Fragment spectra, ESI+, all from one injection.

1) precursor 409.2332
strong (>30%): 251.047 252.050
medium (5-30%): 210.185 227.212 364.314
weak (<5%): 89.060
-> Best ion formula, uncertain: C22H35NO4P+. What was isolated is the M+1 isotope of that ion. (p = 0.77). Retention 11.0 min.

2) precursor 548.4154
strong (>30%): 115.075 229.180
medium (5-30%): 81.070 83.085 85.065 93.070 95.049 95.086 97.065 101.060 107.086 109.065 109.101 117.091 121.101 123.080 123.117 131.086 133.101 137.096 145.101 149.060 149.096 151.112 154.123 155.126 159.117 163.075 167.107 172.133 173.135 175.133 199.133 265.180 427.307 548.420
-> Tentative formulas, best first: C29H58NO8+ (score 0.77, explains 91%). Assuming C29H58NO8+: assigned ions: 265.180 C16H25O3+, 229.180 C13H25O3+, 199.133 C11H19O3+, 175.133 C9H19O3+, 172.133 C9H18NO2+, 167.107 C10H15O2+, 163.075 C10H11O2+, 159.117 C12H15+, 154.123 C9H16NO+, 151.112 C10H15O+, 149.096 C10H13O+, 149.060 C9H9O2+, 145.101 C11H13+, 137.096 C9H13O+, 133.101 C10H13+, 131.086 C10H11+, 123.117 C9H15+, 123.080 C8H11O+, 117.091 C6H13O2+, 115.075 C6H11O2+, 109.101 C8H13+, 109.065 C7H9O+, 107.086 C8H11+, 101.060 C5H9O2+, 97.065 C6H9O+, 95.086 C7H11+, 95.049 C6H7O+, 93.070 C7H9+, 85.065 C5H9O+, 83.085 C6H11+, 81.070 C6H9+. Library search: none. Retention 11.1 min.

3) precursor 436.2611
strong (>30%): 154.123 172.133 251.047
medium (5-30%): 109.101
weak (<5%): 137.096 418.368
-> Small ions: 172.133 C9H18NO2+, 154.123 C9H16NO+, 109.101 C8H13+. Tentative formulas, best first: C24H39NO4P+ (score 0.34, explains 93%). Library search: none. Retention 11.2 min.

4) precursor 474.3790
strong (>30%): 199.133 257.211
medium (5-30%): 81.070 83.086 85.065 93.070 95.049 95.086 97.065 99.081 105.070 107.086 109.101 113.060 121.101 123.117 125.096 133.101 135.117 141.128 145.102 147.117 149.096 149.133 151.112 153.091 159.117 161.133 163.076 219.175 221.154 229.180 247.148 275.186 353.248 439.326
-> C26H52NO6+; most likely C26H48O6 as [M+NH4]+. No structure assigned. (p = 0.72). Retention 11.2 min.
Assigned peaks: 275.186: C14H27O5+ (loss of C12H25NO) | 257.211: C15H29O3+ | 229.180: C13H25O3+ | 221.154: C14H21O2+ | 219.175: C15H23O+ | 199.133: C11H19O3+ | 163.076: C10H11O2+ | 161.133: C12H17+ | 159.117: C12H15+ | 153.091: C9H13O2+ | 151.112: C10H15O+ | 149.133: C11H17+ | 149.096: C10H13O+ | 147.117: C11H15+ | 145.102: C11H13+ | 141.128: C9H17O+ | 135.117: C10H15+ | 133.101: C10H13+ | 125.096: C8H13O+ | 123.117: C9H15+ | 113.060: C6H9O2+ | 109.101: C8H13+ | 107.086: C8H11+ | 105.070: C8H9+ | 99.081: C6H11O+ | 97.065: C6H9O+ | 95.086: C7H11+ | 95.049: C6H7O+ | 93.070: C7H9+ | 85.065: C5H9O+ | 83.086: C6H11+ | 81.070: C6H9+

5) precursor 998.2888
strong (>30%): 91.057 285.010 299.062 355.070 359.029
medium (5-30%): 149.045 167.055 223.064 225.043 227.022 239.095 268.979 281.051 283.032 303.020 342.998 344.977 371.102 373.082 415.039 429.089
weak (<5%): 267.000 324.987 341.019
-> Likely siloxane background ion. (p = 0.95). Retention 11.3 min.

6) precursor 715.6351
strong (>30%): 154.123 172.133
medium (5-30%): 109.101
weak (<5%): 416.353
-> Tentative formulas, best first: C45H83N2O4+ (score 0.63, explains 84%). Assuming C45H83N2O4+: assigned ions: 416.353 C27H46NO2+, 172.133 C9H18NO2+, 154.123 C9H16NO+, 109.101 C8H13+. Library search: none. Retention 11.3 min.

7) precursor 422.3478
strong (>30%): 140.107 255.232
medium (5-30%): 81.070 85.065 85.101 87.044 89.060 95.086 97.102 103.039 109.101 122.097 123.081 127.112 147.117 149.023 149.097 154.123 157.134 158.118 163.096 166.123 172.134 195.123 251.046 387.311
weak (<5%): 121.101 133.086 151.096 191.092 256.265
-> The ion is C22H48NO6+. (p = 0.98). Retention 11.3 min.
Assigned peaks: 387.311: C22H43O5+ (loss of H2O + NH3) | 256.265: C16H34NO+ (loss of C6H14O5) | 195.123: C8H19O5+ | 191.092: C8H15O5+ | 172.134: C9H18NO2+ | 166.123: C10H16NO+ | 163.096: C7H15O4+ | 158.118: C8H16NO2+ | 154.123: C9H16NO+ | 151.096: C6H15O4+ | 149.097: C10H13O+ | 147.117: C11H15+ | 127.112: C8H15O+ | 123.081: C8H11O+ | 109.101: C8H13+ | 103.039: C4H7O3+ | 97.102: C7H13+ | 95.086: C7H11+ | 87.044: C4H7O2+ | 85.101: C6H13+ | 85.065: C5H9O+ | 81.070: C6H9+

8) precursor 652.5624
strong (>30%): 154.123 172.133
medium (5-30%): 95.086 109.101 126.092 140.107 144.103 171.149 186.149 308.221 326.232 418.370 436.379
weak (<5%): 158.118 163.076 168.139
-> Small ions: 172.133 C9H18NO2+, 171.149 C9H19N2O+, 154.123 C9H16NO+, 140.107 C8H14NO+, 126.092 C7H12NO+, 109.101 C8H13+, 95.086 C7H11+. Tentative formulas, best first: C38H74N3O5+ (score 0.26, explains 78%). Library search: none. Retention 11.3 min.

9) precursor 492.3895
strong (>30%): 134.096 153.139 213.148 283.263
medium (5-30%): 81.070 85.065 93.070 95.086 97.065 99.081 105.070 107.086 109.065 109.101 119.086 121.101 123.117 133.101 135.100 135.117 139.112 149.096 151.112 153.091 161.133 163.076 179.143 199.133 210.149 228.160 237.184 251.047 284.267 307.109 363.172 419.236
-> Small ions: 161.133 C12H17+, 153.139 C9H17N2+, 153.091 C9H13O2+, 151.112 C10H15O+, 149.096 C10H13O+, 139.112 C9H15O+, 135.117 C10H15+, 134.096 C9H12N+, 133.101 C10H13+, 123.117 C9H15+, 119.086 C9H11+, 109.101 C8H13+, 109.065 C7H9O+, 107.086 C8H11+, 105.070 C8H9+, 99.081 C6H11O+, 97.065 C6H9O+, 95.086 C7H11+, 93.070 C7H9+, 85.065 C5H9O+, 81.070 C6H9+. Formula: undetermined. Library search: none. Retention 11.4 min.

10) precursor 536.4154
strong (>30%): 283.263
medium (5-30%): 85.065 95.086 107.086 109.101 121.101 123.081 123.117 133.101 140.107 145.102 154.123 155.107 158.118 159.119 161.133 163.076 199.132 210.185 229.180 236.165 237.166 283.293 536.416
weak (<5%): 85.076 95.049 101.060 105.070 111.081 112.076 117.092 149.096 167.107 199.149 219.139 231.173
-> Best ion formula, uncertain: C28H58NO8+. This ion alone may not settle the call. (p = 0.83). Retention 11.4 min.
Assigned peaks: 536.416: C28H58NO8+ (precursor) | 283.263: C18H35O2+ | 236.165: C14H22NO2+ | 229.180: C13H25O3+ | 219.139: C14H19O2+ | 210.185: C13H24NO+ | 199.149: C15H19+ | 199.132: C11H19O3+ | 167.107: C10H15O2+ | 163.076: C10H11O2+ | 161.133: C12H17+ | 158.118: C8H16NO2+ | 155.107: C9H15O2+ | 154.123: C9H16NO+ | 149.096: C10H13O+ | 145.102: C11H13+ | 140.107: C8H14NO+ | 133.101: C10H13+ | 123.117: C9H15+ | 123.081: C8H11O+ | 117.092: C6H13O2+ | 112.076: C6H10NO+ | 111.081: C7H11O+ | 109.101: C8H13+ | 107.086: C8H11+ | 105.070: C8H9+ | 101.060: C5H9O2+ | 95.086: C7H11+ | 95.049: C6H7O+ | 85.065: C5H9O+

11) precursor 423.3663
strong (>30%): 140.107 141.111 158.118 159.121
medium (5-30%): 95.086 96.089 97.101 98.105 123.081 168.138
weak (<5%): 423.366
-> C26H48NO3+; most likely C26H47NO3 as [M+H]+. No structure assigned. What was isolated is the M+1 isotope of that ion. (p = 0.77). Retention 11.4 min.

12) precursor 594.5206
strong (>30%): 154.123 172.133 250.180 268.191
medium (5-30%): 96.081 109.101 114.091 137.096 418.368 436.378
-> Small ions: 172.133 C9H18NO2+, 154.123 C9H16NO+, 137.096 C9H13O+, 114.091 C6H12NO+, 109.101 C8H13+, 96.081 C6H10N+. Tentative formulas, best first: C35H68N3O4+ (score 0.30, explains 97%). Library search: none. Retention 11.5 min.

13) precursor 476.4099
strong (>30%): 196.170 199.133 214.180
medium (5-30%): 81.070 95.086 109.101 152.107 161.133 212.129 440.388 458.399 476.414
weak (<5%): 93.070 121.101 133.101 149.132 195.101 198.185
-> Probably Cer 30:4;O2, C30H53NO3, as [M+H]+. (p = 0.77). Retention 11.6 min.
Assigned peaks: 476.414: C30H54NO3+ (precursor) | 458.399: C30H52NO2+ (loss of H2O) | 440.388: C30H50NO+ (loss of 2 H2O) | 214.180: C12H24NO2+ | 212.129: C11H18NO3+ | 199.133: C11H19O3+ | 198.185: C12H24NO+ | 196.170: C12H22NO+ | 195.101: C11H15O3+ | 161.133: C12H17+ | 152.107: C9H14NO+ | 149.132: C11H17+ | 133.101: C10H13+ | 109.101: C8H13+ | 95.086: C7H11+ | 93.070: C7H9+ | 81.070: C6H9+

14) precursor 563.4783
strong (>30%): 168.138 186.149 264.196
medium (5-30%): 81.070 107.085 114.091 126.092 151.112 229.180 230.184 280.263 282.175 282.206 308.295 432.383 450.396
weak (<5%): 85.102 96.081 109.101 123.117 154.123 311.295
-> Best ion formula, uncertain: C34H63N2O4+. (p = 0.56). Retention 11.6 min.
Assigned peaks: 432.383: C28H50NO2+ (loss of C6H13NO2) | 311.295: C20H39O2+ | 308.295: C20H38NO+ | 282.206: C16H28NO3+ | 280.263: C18H34NO+ | 264.196: C16H26NO2+ | 229.180: C13H25O3+ | 186.149: C10H20NO2+ | 168.138: C10H18NO+ | 154.123: C9H16NO+ | 151.112: C10H15O+ | 126.092: C7H12NO+ | 123.117: C9H15+ | 114.091: C6H12NO+ | 109.101: C8H13+ | 107.085: C8H11+ | 96.081: C6H10N+ | 85.102: C6H13+ | 81.070: C6H9+

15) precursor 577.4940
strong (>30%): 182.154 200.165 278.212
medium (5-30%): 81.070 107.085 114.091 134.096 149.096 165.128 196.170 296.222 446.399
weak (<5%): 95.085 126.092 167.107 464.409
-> Tentative formulas, best first: C35H65N2O4+ (score 0.75, explains 97%). Assuming C35H65N2O4+: fragment formulas: 446.399 C29H52NO2+, 296.222 C17H30NO3+, 278.212 C17H28NO2+, 200.165 C11H22NO2+, 196.170 C12H22NO+, 182.154 C11H20NO+, 167.107 C10H15O2+, 165.128 C11H17O+, 149.096 C10H13O+, 134.096 C9H12N+, 126.092 C7H12NO+, 114.091 C6H12NO+, 107.085 C8H11+, 95.085 C7H11+, 81.070 C6H9+. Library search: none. Retention 11.8 min.

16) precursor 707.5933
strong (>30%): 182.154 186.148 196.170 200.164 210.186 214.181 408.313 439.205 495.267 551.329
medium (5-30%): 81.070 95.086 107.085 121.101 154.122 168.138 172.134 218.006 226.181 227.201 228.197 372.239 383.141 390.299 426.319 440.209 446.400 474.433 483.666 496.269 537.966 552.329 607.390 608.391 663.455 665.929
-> Small ions: 172.134 C9H18NO2+, 168.138 C10H18NO+, 154.122 C9H16NO+, 107.085 C8H11+, 95.086 C7H11+, 81.070 C6H9+. Formula: undetermined. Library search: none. Retention 11.9 min.

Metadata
Source given for the study: environmental samples
Acquired on: Q Exactive
Preparation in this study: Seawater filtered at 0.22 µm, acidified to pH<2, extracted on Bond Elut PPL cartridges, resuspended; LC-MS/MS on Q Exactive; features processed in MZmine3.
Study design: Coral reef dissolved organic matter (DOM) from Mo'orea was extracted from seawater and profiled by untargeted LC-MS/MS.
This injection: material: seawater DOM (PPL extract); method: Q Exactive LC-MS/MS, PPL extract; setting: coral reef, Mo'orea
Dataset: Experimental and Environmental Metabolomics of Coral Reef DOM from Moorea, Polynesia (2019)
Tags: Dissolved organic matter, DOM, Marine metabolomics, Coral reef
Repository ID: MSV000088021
